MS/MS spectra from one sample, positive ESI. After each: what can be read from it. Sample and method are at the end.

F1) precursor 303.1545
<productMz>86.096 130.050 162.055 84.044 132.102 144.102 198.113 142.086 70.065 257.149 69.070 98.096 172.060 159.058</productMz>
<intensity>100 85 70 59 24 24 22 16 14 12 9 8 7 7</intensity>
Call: C13H23N2O6+; most likely C13H22N2O6 as [M+H]+. No structure assigned. Estimated probability 0.90. tR 240 s.
Assigned peaks: 69.070 C5H9+; 70.065 C4H8N+; 84.044 C4H6NO+; 86.096 C5H12N+; 98.096 C6H12N+; 130.050 C5H8NO3+ loss of C8H15NO3; 132.102 C6H14NO2+ loss of C7H9NO4; 142.086 C7H12NO2+ loss of C6H11NO4; 144.102 C7H14NO2+ loss of C6H9NO4; 162.055 C9H8NO2+ loss of C4H15NO4; 172.060 C7H10NO4+ loss of C6H13NO2; 198.113 C10H16NO3+ loss of C3H7NO3; 257.149 C12H21N2O4+ loss of CH2O2
Possible structures for C13H22N2O6 [M+H]+ (probability): CC(=O)NC(CCC(=O)NC(CC(C)C)C(=O)O)C(=O)O (in silico), p=19%; something else, p=81%

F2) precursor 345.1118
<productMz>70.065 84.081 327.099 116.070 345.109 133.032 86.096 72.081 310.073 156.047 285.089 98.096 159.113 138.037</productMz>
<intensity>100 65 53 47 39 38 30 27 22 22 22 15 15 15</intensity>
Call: Small ions: 159.113 C7H15N2O2+, 116.070 C5H10NO2+, 98.096 C6H12N+, 86.096 C5H12N+, 84.081 C5H10N+, 72.081 C4H10N+, 70.065 C4H8N+. Possible markers: 86.096 (leucine or isoleucine immonium), 84.081 (lysine or pipecolate immonium), 70.065 (proline immonium). Candidate ion formulas, none certain: C14H21N2O6S+ (score 0.16, explains 100%). tR 225 s.

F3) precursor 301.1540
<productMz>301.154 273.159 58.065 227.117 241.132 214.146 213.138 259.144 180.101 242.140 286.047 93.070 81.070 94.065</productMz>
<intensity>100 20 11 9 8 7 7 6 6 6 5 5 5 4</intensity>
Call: Ion formula probably C17H21N2O3+. A better scan would help confirm this. Estimated probability 0.77. tR 310 s.
Assigned peaks: 58.065 C3H8N+; 81.070 C6H9+; 93.070 C7H9+; 94.065 C6H8N+; 180.101 C10H14NO2+ loss of C7H7NO; 213.138 C14H17N2+ loss of C3H4O3; 214.146 C14H18N2+•; 227.117 C14H15N2O+ loss of C3H6O2; 242.140 C15H18N2O+•; 259.144 C15H19N2O2+ loss of C2H2O; 273.159 C16H21N2O2+ loss of CO; 301.154 C17H21N2O3+ (precursor)

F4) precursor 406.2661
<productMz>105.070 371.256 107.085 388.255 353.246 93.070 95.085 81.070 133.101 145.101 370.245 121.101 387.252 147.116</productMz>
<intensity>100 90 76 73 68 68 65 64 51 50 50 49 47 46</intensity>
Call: Ion formula C24H37O5+; adduct and structure open. What was isolated is the M+1 isotope of that ion. Estimated probability 0.98. tR 339 s.

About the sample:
Organism or sample type: Mus musculus
Mass spectrometer: Q Exactive
Study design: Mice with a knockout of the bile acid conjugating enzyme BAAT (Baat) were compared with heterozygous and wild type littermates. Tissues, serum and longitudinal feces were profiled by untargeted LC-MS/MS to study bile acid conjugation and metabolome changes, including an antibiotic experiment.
Genotype: heterozygous Baat knockout
Extract: 70% methanol
Material: feces
Title: BAAT knockout mouse metabolome
MassIVE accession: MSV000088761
